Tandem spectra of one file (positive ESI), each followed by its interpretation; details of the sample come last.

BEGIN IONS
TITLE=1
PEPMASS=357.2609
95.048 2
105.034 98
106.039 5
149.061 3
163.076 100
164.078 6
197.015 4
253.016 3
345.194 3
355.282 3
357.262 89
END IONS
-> Unknown. Retention 6.5 min.

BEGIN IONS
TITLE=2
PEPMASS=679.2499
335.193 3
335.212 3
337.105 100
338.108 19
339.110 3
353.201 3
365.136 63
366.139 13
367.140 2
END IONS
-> Best ion formula, uncertain: C38H40NaO10+. This ion alone may not settle the call. Confidence 0.71. Retention 6.6 min.

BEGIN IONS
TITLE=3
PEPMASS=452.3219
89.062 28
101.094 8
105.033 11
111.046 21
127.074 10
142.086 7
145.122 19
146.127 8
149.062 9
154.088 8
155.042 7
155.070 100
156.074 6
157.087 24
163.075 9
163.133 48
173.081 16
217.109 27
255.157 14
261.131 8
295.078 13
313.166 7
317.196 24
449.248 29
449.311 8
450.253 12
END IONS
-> [M+NH4]+ of C22H42O8; a weak lead is Bis[2-(2-butoxyethoxy)ethyl] hexandioate, CCCCOCCOCCOC(=O)CCCCC(=O)OCCOCCOCCCC or something close to it. Confidence 0.58. Retention 6.6 min.
Assigned peaks: 89.062: C4H9O2+; 105.033: C7H5O+; 111.046: C6H7O2+; 127.074: C7H11O2+; 145.122: C8H17O2+; 149.062: C9H9O2+; 154.088: C8H12NO2+; 155.070: C8H11O3+; 157.087: C8H13O3+; 163.075: C10H11O2+; 163.133: C8H19O3+; 173.081: C8H13O4+; 217.109: C10H17O5+
Ranked candidates for C22H42O8 [M+NH4]+: Bis[2-(2-butoxyethoxy)ethyl] hexandioate, CCCCOCCOCCOC(=O)CCCCC(=O)OCCOCCOCCCC: 0.21; other: 0.79

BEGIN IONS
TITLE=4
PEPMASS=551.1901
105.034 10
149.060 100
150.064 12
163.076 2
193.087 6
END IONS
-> Best ion formula, uncertain: C30H31O10+. This scan alone may not settle the call. Confidence 0.80. Retention 6.7 min.
Assigned peaks: 105.034: C7H5O+; 149.060: C9H9O2+; 193.087: C11H13O3+

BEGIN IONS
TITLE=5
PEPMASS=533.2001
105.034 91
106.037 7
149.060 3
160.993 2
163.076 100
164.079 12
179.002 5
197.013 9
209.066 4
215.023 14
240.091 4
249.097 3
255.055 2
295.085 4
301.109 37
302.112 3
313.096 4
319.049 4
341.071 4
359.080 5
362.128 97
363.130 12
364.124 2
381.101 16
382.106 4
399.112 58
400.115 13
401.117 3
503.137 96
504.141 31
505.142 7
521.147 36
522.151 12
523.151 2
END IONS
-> Best ion formula, uncertain: C26H26FN8O4+. The call may need more than this one scan. Confidence 0.59. Retention 6.7 min.
Ranked candidates for C26H25FN8O4 [M+H]+: C#CCN(Cc1cc2c(=O)[nH]c(C)nc2cc1C)c1ccc(C(=O)NC(CCc2nn[nH]n2)C(=O)O)c(F)c1: 0.43; other: 0.57

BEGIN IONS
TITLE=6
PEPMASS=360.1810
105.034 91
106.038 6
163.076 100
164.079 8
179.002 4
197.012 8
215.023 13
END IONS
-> Tentatively Di(propylene glycol) dibenzoate, CC(COCC(C)OC(=O)c1ccccc1)OC(=O)c1ccccc1 (C20H22O5, [M+NH4]+). Class: Benzene and substituted derivatives. Confidence 0.62. Retention 6.7 min.
Assigned peaks: 105.034: C7H5O+; 163.076: C10H11O2+
Ranked candidates for C20H22O5 [M+NH4]+: Di(propylene glycol) dibenzoate, CC(COCC(C)OC(=O)c1ccccc1)OC(=O)c1ccccc1: 0.62; 2-(2-benzoyloxypropoxy)propyl benzoate, CC(COC(=O)c1ccccc1)OCC(C)OC(=O)c1ccccc1: 0.14; 2-(1-benzoyloxypropan-2-yloxy)propyl benzoate, CC(COC(=O)c1ccccc1)OC(C)COC(=O)c1ccccc1: 0.06; 3-(3-benzoyloxypropoxy)propyl benzoate, O=C(OCCCOCCCOC(=O)c1ccccc1)c1ccccc1: 0.04; other: 0.14

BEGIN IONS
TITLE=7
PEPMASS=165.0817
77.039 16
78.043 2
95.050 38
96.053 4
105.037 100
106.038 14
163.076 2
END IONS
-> Best ion formula, uncertain: C10H11O2+. The selected precursor is its M+2 isotope peak. Retention 6.8 min.

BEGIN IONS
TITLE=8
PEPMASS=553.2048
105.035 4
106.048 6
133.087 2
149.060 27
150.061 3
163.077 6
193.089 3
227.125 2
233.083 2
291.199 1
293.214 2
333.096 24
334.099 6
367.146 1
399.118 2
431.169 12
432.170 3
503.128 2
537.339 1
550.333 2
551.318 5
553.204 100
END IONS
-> Ion C28H34NaO10+, likely [M+Na]+ of C28H34O10; structure open. Confidence 0.73. Retention 6.8 min.
Assigned peaks: 105.035: C7H5O+; 133.087: C6H13O3+; 149.060: C9H9O2+; 163.077: C10H11O2+; 227.125: C10H20NaO4+; 233.083: C13H13O4+; 291.199: C18H27O3+; 293.214: C18H29O3+; 553.204: C28H34NaO10+ (precursor)
Ranked candidates for C28H34O10 [M+Na]+: bis[2-(2-benzoyloxyethoxy)ethyl] hexanedioate, O=C(CCCCC(=O)OCCOCCOC(=O)c1ccccc1)OCCOCCOC(=O)c1ccccc1: 0.07; O=C(CCC(=O)OCCOCCOC(=O)c1ccccc1)OCCCOCCCOC(=O)c1ccccc1 (in silico): 0.04; other: 0.89

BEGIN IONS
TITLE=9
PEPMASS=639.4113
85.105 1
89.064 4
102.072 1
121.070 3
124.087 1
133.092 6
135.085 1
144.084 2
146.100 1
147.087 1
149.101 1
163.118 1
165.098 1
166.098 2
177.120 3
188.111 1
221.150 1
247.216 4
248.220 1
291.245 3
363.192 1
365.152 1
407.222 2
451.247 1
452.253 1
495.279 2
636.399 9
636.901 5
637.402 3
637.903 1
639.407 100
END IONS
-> Best ion formula, uncertain: C33H60NaO10+. This scan alone may not settle the call. Retention 7.0 min.

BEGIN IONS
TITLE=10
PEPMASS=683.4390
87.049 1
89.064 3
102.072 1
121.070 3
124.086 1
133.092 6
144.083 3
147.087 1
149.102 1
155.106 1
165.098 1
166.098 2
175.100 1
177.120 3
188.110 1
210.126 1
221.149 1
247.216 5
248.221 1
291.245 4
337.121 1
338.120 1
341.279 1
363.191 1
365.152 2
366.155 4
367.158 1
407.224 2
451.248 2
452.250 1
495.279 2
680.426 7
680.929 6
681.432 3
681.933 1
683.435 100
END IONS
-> Best ion formula, uncertain: C35H64NaO11+. This scan alone may not settle the call. Retention 7.0 min.

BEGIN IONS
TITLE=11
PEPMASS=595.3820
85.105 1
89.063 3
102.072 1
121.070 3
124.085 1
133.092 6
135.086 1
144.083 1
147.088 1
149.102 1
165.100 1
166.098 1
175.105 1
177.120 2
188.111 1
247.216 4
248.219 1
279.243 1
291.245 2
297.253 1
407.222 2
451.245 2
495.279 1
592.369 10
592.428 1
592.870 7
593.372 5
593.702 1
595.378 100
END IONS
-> Best ion formula, uncertain: C31H56NaO9+. This scan alone may not settle the call. Retention 7.0 min.

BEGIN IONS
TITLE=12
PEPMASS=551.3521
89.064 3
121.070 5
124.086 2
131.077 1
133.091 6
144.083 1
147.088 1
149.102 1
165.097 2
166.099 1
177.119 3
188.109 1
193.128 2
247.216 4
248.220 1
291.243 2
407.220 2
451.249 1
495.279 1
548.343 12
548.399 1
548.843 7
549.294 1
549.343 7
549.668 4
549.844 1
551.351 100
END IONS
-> Best ion formula, uncertain: C29H52NaO8+. This ion alone may not settle the call. Retention 7.0 min.

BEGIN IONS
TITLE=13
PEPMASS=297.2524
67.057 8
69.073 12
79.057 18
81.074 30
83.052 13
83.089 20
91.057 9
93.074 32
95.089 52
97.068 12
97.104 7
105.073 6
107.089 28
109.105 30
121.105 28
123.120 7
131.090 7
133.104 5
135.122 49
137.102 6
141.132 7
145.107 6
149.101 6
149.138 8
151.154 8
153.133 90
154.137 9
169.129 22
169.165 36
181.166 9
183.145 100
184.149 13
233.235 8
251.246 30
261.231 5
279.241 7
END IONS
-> Precursor loses CH2O2 to 251.246. Retention 7.1 min.

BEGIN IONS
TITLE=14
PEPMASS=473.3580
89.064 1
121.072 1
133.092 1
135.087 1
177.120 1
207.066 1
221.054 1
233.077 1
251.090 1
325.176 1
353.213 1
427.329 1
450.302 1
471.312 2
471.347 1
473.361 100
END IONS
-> Best ion formula, uncertain: C30H49O4+. This scan alone may not settle the call. Retention 7.1 min.

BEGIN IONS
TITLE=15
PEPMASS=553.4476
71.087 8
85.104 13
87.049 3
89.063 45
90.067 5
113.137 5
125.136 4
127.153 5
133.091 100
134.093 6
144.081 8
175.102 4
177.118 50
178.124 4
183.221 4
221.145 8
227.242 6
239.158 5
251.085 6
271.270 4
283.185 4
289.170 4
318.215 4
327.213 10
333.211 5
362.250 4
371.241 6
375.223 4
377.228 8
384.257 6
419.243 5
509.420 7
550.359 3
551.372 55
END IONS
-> Best ion formula, uncertain: C28H61N2O8+. This ion alone may not settle the call. Much of the strong signal is not assigned to this ion. Retention 7.3 min.

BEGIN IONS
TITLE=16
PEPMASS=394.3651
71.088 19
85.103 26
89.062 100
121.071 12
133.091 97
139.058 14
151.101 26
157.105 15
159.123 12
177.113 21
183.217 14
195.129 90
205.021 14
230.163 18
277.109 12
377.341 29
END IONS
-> Precursor loses NH3 to 377.341. Small ions: 85.103 C6H13+. Retention 7.5 min.

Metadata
Organism or sample type: Homo sapiens
Acquired on: maXis
Preparation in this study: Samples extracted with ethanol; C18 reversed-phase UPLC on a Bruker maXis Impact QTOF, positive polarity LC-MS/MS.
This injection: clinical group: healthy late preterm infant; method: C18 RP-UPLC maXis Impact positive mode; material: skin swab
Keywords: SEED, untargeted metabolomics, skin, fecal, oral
